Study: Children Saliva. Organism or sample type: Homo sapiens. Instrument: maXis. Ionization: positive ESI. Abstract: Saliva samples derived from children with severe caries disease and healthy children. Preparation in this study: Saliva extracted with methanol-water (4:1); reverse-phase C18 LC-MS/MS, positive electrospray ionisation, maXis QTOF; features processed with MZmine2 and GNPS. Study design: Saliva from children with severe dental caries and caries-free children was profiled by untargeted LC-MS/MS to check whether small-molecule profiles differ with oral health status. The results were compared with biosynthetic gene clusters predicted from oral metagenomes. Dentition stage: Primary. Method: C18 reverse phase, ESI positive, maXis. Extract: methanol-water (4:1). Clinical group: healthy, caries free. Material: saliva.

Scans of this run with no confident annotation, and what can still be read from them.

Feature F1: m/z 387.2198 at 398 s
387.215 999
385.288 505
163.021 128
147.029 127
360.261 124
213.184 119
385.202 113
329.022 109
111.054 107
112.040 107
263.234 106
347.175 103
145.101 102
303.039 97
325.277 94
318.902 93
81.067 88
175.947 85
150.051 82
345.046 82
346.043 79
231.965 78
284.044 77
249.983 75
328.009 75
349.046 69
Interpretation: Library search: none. No confident formula. Small ions: 145.101 C11H13+, 112.040 C5H6NO2+.

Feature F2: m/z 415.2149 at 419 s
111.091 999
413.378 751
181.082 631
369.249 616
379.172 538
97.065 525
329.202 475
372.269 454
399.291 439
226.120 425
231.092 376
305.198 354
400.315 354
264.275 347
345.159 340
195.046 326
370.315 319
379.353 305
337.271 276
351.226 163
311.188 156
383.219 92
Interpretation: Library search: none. No confident formula. Small ions: 111.091 C6H11N2+, 97.065 C6H9O+.

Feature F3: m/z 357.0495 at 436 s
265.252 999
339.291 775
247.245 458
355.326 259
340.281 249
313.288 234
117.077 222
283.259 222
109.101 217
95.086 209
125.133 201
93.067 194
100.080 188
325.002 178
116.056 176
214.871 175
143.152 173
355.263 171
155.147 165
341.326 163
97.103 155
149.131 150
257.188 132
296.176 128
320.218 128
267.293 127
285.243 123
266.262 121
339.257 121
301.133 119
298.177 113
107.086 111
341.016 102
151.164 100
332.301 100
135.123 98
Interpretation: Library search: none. No confident formula. Small ions: 125.133 C9H17+, 109.101 C8H13+, 107.086 C8H11+, 95.086 C7H11+.
